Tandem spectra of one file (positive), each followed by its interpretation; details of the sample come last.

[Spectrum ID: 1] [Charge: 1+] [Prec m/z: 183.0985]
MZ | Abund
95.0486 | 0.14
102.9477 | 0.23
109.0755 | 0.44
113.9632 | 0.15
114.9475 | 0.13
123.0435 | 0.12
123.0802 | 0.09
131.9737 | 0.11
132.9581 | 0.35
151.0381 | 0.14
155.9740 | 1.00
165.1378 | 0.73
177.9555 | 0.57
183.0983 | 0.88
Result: Tentative composition C6H11N6O+. The call may need more than this one scan. Some main peaks are unassigned, so the spectrum may be mixed. It comes off at 177 s.

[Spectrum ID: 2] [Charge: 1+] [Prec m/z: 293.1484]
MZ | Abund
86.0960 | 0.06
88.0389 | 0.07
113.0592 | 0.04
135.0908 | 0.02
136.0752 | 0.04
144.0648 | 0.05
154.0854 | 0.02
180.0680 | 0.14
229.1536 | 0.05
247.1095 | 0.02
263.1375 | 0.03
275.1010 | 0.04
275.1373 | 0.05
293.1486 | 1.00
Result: Tentative composition C15H21N2O4+. This scan alone may not settle the call. It comes off at 180 s.
Annotated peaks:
- 293.1486 = C15H21N2O4+ (precursor)
- 275.1373 = C15H19N2O3+ (loss of H2O)
- 263.1375 = C14H19N2O3+ (loss of CH2O)
- 180.0680 = C12H8N2+•
- 154.0854 = C8H12NO2+
- 144.0648 = C6H10NO3+
- 136.0752 = C8H10NO+
- 135.0908 = C8H11N2+
- 113.0592 = C6H9O2+
- 88.0389 = C3H6NO2+
- 86.0960 = C5H12N+

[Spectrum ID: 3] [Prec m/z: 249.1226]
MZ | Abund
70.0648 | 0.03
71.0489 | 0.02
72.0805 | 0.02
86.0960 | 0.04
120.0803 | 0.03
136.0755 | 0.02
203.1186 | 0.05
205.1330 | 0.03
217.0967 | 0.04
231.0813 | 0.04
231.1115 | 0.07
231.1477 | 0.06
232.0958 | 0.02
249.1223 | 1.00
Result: Tentative composition C13H17N2O3+. It comes off at 182 s.
Annotated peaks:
- 249.1223 = C13H17N2O3+ (precursor)
- 232.0958 = C13H14NO3+ (loss of NH3)
- 231.1115 = C13H15N2O2+ (loss of H2O)
- 217.0967 = C12H13N2O2+ (loss of CH4O)
- 205.1330 = C12H17N2O+ (loss of CO2)
- 136.0755 = C8H10NO+
- 120.0803 = C8H10N+
- 86.0960 = C5H12N+
- 72.0805 = C4H10N+
- 71.0489 = C4H7O+
- 70.0648 = C4H8N+

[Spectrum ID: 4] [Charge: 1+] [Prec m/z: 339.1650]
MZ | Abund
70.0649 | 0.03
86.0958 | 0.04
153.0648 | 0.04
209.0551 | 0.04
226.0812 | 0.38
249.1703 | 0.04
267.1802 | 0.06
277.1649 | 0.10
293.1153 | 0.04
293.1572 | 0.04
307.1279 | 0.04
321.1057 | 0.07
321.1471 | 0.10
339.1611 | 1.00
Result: By mass alone: 86.0958 C5H12N+, 70.0649 C4H8N+. Candidate ion formulas, none certain: C15H23N4O5+ 0.15. It comes off at 182 s.

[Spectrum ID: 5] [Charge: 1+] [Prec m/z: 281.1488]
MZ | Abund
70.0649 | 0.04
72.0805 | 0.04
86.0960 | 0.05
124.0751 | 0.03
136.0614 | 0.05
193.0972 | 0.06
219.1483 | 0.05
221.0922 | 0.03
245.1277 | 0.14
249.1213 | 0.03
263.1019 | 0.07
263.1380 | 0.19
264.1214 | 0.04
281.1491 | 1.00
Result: Tentative composition C14H21N2O4+. This scan alone may not settle the call. It comes off at 184 s.
Annotated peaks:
- 281.1491 = C14H21N2O4+ (precursor)
- 264.1214 = C14H18NO4+ (loss of NH3)
- 263.1380 = C14H19N2O3+ (loss of H2O)
- 245.1277 = C14H17N2O2+ (loss of 2 H2O)
- 221.0922 = C11H13N2O3+ (loss of C3H8O)
- 219.1483 = C13H19N2O+ (loss of CH2O3)
- 193.0972 = C10H13N2O2+ (loss of C4H8O2)
- 124.0751 = C7H10NO+
- 86.0960 = C5H12N+
- 72.0805 = C4H10N+
- 70.0649 = C4H8N+

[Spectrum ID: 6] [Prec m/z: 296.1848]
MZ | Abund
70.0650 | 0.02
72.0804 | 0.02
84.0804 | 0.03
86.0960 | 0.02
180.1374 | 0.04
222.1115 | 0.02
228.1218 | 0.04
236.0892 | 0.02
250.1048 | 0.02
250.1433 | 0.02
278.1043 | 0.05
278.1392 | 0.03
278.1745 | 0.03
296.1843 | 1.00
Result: Tentative composition C16H26NO4+. It comes off at 184 s.
Annotated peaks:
- 296.1843 = C16H26NO4+ (precursor)
- 278.1745 = C16H24NO3+ (loss of H2O)
- 250.1433 = C14H20NO3+ (loss of C2H6O)
- 228.1218 = C11H18NO4+ (loss of C5H8)
- 222.1115 = C12H16NO3+ (loss of C4H10O)
- 180.1374 = C11H18NO+
- 86.0960 = C5H12N+
- 84.0804 = C5H10N+
- 72.0804 = C4H10N+
- 70.0650 = C4H8N+

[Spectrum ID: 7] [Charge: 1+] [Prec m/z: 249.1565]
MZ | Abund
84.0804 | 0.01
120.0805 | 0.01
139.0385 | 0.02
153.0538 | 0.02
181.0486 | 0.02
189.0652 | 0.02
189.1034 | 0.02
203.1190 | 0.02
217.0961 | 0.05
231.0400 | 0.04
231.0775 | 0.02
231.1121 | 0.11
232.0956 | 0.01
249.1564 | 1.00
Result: Composition C12H22N2NaO2+; not identified further. Another ion of the same compound would help confirm this. It comes off at 186 s.

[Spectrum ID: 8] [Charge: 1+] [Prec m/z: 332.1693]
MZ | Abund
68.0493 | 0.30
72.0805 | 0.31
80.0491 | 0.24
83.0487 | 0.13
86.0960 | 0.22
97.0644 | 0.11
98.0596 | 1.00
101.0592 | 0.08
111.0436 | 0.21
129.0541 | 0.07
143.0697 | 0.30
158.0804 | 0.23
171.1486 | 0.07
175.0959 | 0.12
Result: Ion C15H26NO7+, likely [M+H]+ of C15H25NO7; structure open. It comes off at 186 s.
Annotated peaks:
- 175.0959 = C8H15O4+
- 158.0804 = C7H12NO3+
- 143.0697 = C7H11O3+
- 129.0541 = C6H9O3+
- 111.0436 = C6H7O2+
- 101.0592 = C5H9O2+
- 98.0596 = C5H8NO+
- 97.0644 = C6H9O+
- 86.0960 = C5H12N+
- 83.0487 = C5H7O+
- 80.0491 = C5H6N+
- 72.0805 = C4H10N+
- 68.0493 = C4H6N+

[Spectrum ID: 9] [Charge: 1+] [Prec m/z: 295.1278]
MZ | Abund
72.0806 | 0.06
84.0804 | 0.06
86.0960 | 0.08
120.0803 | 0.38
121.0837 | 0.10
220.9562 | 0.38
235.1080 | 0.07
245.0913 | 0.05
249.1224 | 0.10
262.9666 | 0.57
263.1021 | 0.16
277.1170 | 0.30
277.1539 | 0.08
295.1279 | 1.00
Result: Ion C14H19N2O5+, likely [M+H]+ of C14H18N2O5; structure open. It comes off at 187 s.
Candidates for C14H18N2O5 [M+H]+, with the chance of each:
- 0.13 NC(=O)CCC(NC(Cc1ccccc1)C(=O)O)C(=O)O
- 0.07 Aspartame, COC(=O)C(Cc1ccccc1)NC(=O)C(N)CC(=O)O
- 0.80 something else
Annotated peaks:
- 295.1279 = C14H19N2O5+ (precursor)
- 277.1170 = C14H17N2O4+ (loss of H2O)
- 263.1021 = C13H15N2O4+ (loss of CH4O)
- 249.1224 = C13H17N2O3+ (loss of CH2O2)
- 245.0913 = C13H13N2O3+ (loss of CH6O2)
- 235.1080 = C12H15N2O3+ (loss of C2H4O2)
- 120.0803 = C8H10N+
- 86.0960 = C5H12N+
- 84.0804 = C5H10N+
- 72.0806 = C4H10N+

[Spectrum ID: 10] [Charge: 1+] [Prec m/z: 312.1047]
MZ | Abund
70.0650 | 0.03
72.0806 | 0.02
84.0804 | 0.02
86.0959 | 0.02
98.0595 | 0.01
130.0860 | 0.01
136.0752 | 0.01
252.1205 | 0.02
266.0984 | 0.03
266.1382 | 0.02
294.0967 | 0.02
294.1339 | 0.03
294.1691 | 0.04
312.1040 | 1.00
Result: Tentative composition C12H19NNaO7+. Another ion of the same compound would help confirm this. It comes off at 187 s.
Annotated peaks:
- 312.1040 = C12H19NNaO7+ (precursor)
- 266.0984 = C11H17NNaO5+ (loss of CH2O2)
- 136.0752 = C8H10NO+
- 130.0860 = C6H12NO2+
- 98.0595 = C5H8NO+
- 86.0959 = C5H12N+
- 84.0804 = C5H10N+
- 72.0806 = C4H10N+
- 70.0650 = C4H8N+

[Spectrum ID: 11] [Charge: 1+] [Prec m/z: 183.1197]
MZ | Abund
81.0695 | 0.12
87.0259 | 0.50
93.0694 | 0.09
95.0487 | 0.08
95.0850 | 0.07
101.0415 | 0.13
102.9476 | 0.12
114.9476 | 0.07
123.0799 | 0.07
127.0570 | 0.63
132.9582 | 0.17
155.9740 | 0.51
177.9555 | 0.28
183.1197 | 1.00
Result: Tentative composition C11H19S+. This scan alone may not settle the call. It comes off at 189 s.
Annotated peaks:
- 183.1197 = C11H19S+ (precursor)
- 127.0570 = C7H11S+ (loss of C4H8)
- 101.0415 = C5H9S+ (loss of C6H10)
- 95.0850 = C7H11+ (loss of C4H8S)
- 93.0694 = C7H9+ (loss of C4H10S)
- 87.0259 = C4H7S+ (loss of C7H12)
- 81.0695 = C6H9+

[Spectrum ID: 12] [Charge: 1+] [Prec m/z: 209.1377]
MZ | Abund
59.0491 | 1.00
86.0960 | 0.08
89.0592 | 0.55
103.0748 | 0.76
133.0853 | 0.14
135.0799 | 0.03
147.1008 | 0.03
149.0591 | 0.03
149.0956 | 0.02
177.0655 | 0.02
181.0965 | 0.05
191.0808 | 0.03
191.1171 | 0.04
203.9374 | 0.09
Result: [M+H]+ of C9H20O5, probably COCCOCCOCCOCCO. It comes off at 191 s.
Candidates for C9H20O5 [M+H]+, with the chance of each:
- 0.81 COCCOCCOCCOCCO
- 0.19 something else
Annotated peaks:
- 133.0853 = C6H13O3+ (loss of C3H8O2)
- 103.0748 = C5H11O2+ (*CCOCCOC)
- 89.0592 = C4H9O2+
- 59.0491 = C3H7O+

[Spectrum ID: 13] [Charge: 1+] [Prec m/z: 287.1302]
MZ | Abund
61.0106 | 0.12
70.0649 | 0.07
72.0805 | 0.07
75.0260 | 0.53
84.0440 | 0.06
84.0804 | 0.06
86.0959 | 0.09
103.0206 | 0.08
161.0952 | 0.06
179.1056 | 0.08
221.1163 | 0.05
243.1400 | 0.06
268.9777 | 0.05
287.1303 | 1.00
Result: Mass differences fit CO2 to 243.1400. By mass alone: 86.0959 C5H12N+, 84.0804 C5H10N+, 84.0440 C4H6NO+, 72.0805 C4H10N+, 70.0649 C4H8N+. Possible markers: 86.0959 (leucine or isoleucine immonium). It comes off at 193 s.

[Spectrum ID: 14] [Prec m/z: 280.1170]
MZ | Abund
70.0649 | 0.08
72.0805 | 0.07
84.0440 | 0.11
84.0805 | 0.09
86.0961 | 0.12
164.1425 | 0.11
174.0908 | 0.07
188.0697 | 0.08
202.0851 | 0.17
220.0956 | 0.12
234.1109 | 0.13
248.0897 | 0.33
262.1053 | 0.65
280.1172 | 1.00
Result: Composition C14H18NO5+; not identified further. It comes off at 194 s.
Annotated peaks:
- 280.1172 = C14H18NO5+ (precursor)
- 234.1109 = C13H16NO3+ (loss of CH2O2)
- 220.0956 = C12H14NO3+ (loss of C2H4O2)
- 202.0851 = C12H12NO2+ (loss of C2H6O3)
- 188.0697 = C11H10NO2+ (loss of C3H8O3)
- 174.0908 = C11H12NO+
- 164.1425 = C11H18N+
- 86.0961 = C5H12N+
- 84.0805 = C5H10N+
- 84.0440 = C4H6NO+
- 72.0805 = C4H10N+
- 70.0649 = C4H8N+

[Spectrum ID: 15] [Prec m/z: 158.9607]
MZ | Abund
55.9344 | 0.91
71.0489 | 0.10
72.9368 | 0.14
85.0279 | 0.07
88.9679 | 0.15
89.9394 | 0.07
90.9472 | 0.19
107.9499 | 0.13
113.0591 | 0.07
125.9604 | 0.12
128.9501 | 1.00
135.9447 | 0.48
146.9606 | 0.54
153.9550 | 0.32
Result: Likely inorganic or metal-containing ion. It comes off at 198 s.

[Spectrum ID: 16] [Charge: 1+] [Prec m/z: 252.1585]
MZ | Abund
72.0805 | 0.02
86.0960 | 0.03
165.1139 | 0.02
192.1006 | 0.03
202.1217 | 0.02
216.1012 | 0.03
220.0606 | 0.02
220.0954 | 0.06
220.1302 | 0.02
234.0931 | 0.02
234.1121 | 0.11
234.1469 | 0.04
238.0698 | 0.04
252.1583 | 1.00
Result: Tentative composition C14H22NO3+. This scan alone may not settle the call. It comes off at 199 s.

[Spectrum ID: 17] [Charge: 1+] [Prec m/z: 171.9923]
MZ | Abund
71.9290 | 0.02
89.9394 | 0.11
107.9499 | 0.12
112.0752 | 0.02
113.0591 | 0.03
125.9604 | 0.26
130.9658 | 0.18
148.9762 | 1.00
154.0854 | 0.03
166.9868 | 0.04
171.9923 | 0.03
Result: Likely inorganic or metal-containing ion. It comes off at 199 s.

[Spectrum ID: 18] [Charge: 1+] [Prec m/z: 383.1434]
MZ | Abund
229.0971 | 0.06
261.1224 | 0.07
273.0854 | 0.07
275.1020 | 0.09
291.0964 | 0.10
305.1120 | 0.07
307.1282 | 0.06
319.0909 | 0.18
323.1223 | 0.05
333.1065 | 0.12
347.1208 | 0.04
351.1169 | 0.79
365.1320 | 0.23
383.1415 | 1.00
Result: Mass differences fit H2O to 365.1320, CH4O to 351.1169. Candidate ion formulas, none certain: C17H23N2O8+ 0.75. If right, neutral C17H22N2O8, [M+H]+. Assuming C17H23N2O8+: fragment formulas: 365.1320 C17H21N2O7+, 351.1169 C16H19N2O7+, 333.1065 C16H17N2O6+, 323.1223 C15H19N2O6+, 319.0909 C15H15N2O6+, 307.1282 C15H19N2O5+, 305.1120 C15H17N2O5+, 291.0964 C14H15N2O5+, 275.1020 C14H15N2O4+, 273.0854 C14H13N2O4+, 261.1224 C14H17N2O3+, 229.0971 C13H13N2O2+. It comes off at 199 s.

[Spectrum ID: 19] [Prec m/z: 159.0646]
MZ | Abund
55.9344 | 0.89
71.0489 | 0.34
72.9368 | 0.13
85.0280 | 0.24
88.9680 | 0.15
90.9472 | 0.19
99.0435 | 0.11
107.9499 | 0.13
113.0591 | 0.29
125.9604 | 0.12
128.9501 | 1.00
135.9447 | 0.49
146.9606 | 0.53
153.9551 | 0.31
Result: Tentative composition C7H11O4+. May be an in-source fragment. Some main peaks are unassigned, so the spectrum may be mixed. It comes off at 200 s.

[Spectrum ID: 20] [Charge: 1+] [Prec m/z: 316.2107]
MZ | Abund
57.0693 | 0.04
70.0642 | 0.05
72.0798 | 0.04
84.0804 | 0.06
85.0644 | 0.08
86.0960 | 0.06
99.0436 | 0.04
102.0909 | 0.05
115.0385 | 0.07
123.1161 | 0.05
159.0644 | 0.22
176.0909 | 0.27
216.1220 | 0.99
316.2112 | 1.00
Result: [M+H]+ of C16H29NO5; best candidate, uncertain: COC(=O)CCC(=O)OCCN1C(C)(C)CC(O)CC1(C)C. It comes off at 200 s.
Candidates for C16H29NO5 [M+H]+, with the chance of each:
- 0.64 COC(=O)CCC(=O)OCCN1C(C)(C)CC(O)CC1(C)C
- 0.06 C=C(CC(=O)OC)OOCCN1C(C)(C)CC(O)CC1(C)C
- 0.03 COC(=O)CCC(=O)OCCN1C(C)(C)CCC(O)C1(C)C
- 0.27 something else
Annotated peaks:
- 316.2112 = C16H30NO5+ (precursor)
- 216.1220 = C10H18NO4+
- 176.0909 = C7H14NO4+
- 159.0644 = C7H11O4+
- 123.1161 = C9H15+
- 115.0385 = C5H7O3+
- 102.0909 = C5H12NO+
- 86.0960 = C5H12N+
- 85.0644 = C5H9O+
- 84.0804 = C5H10N+
- 70.0642 = C4H8N+

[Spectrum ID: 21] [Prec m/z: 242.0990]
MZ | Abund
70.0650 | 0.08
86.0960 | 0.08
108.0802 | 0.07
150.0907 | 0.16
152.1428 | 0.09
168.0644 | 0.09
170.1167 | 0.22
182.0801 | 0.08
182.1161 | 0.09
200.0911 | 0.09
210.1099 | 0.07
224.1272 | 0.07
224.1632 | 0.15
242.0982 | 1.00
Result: By mass alone: 86.0960 C5H12N+, 70.0650 C4H8N+. Possible markers: 86.0960 (leucine or isoleucine immonium), 70.0650 (proline immonium). It comes off at 202 s.

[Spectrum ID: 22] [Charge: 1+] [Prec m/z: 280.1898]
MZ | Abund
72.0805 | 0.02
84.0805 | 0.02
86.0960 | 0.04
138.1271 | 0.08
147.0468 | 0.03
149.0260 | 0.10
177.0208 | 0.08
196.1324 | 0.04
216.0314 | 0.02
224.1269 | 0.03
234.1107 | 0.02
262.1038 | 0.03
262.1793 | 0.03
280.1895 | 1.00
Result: Tentative composition C16H26NO3+. It comes off at 203 s.

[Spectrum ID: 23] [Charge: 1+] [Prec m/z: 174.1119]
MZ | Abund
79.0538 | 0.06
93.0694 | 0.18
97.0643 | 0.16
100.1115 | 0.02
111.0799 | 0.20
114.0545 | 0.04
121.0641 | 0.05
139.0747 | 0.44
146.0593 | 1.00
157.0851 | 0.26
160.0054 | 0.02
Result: Ion C8H16NO3+, likely [M+NH4]+ of C8H12O3; structure open. It comes off at 206 s.
Annotated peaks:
- 157.0851 = C8H13O3+ (loss of NH3)
- 139.0747 = C8H11O2+ (loss of H2O + NH3)
- 121.0641 = C8H9O+ (loss of 2 H2O + NH3)
- 111.0799 = C7H11O+ (loss of CH5NO2)
- 97.0643 = C6H9O+ (loss of C2H7NO2)
- 93.0694 = C7H9+ (loss of CH7NO3)
- 79.0538 = C6H7+ (loss of C2H9NO3)

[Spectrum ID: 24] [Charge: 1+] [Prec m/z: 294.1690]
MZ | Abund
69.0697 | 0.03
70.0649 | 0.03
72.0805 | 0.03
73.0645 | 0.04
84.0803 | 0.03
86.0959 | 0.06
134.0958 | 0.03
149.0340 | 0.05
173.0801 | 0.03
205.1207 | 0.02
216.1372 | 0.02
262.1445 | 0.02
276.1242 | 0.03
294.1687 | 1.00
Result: Tentative composition C16H24NO4+. It comes off at 206 s.
Annotated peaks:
- 294.1687 = C16H24NO4+ (precursor)
- 216.1372 = C14H18NO+ (loss of C2H6O3)
- 173.0801 = C8H13O4+
- 134.0958 = C9H12N+
- 86.0959 = C5H12N+
- 84.0803 = C5H10N+
- 73.0645 = C4H9O+
- 72.0805 = C4H10N+
- 70.0649 = C4H8N+
- 69.0697 = C5H9+

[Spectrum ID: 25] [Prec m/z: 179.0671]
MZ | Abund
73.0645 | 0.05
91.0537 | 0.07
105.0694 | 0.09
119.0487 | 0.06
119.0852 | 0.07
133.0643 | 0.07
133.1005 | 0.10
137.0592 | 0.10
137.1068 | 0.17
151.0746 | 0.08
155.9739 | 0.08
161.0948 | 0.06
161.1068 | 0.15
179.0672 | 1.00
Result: Tentative composition C8H12NaO3+. Another ion of the same compound would help confirm this. It comes off at 207 s.

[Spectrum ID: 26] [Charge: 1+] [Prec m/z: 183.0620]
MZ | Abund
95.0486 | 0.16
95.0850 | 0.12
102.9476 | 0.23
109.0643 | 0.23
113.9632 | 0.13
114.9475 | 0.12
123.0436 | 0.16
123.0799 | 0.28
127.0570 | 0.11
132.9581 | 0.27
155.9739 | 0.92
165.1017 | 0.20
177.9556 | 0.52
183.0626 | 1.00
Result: No annotation. It comes off at 207 s.

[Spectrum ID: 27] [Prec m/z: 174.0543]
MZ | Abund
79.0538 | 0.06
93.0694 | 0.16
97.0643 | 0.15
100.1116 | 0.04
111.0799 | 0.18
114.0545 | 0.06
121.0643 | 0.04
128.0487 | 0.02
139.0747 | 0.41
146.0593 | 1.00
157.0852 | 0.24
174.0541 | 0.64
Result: [M+H]+ of C10H7NO2; a weak lead is 2-quinolinecarboxylic acid, O=C(O)c1ccc2ccccc2n1 or something close to it. It comes off at 207 s.

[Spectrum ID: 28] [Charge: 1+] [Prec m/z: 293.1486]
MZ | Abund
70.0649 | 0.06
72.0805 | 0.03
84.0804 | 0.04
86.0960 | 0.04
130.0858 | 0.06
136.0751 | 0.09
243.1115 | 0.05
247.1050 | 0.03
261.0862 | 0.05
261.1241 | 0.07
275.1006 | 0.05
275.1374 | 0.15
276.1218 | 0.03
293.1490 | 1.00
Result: Tentative composition C15H21N2O4+. May be an in-source fragment. It comes off at 208 s.
Annotated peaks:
- 293.1490 = C15H21N2O4+ (precursor)
- 276.1218 = C15H18NO4+ (loss of NH3)
- 275.1374 = C15H19N2O3+ (loss of H2O)
- 243.1115 = C14H15N2O2+ (loss of CH6O2)
- 136.0751 = C8H10NO+
- 130.0858 = C6H12NO2+
- 86.0960 = C5H12N+
- 84.0804 = C5H10N+
- 72.0805 = C4H10N+
- 70.0649 = C4H8N+

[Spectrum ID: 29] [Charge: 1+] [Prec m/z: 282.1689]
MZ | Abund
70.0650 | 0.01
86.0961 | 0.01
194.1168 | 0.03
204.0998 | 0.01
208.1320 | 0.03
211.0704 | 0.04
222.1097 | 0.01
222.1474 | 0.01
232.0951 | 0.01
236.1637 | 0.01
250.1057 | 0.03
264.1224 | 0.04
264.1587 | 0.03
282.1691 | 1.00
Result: Ion C15H24NO4+, likely [M+H]+ of C15H23NO4; structure open. It comes off at 209 s.

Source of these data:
Source given for the study: environmental samples
Study design: Interlaboratory comparison of LC-MS/MS analysis of marine dissolved organic matter (PPL solid-phase extracted) and algae extracts. Several labs analysed the same sample set: seawater DOM (M), algae extract (A) and algae-DOM mixtures (A5M, A15M, A45M).
Sample: material: algae extract 45% in marine DOM; extract: PPL solid-phase extraction; method: laboratory 16
Project: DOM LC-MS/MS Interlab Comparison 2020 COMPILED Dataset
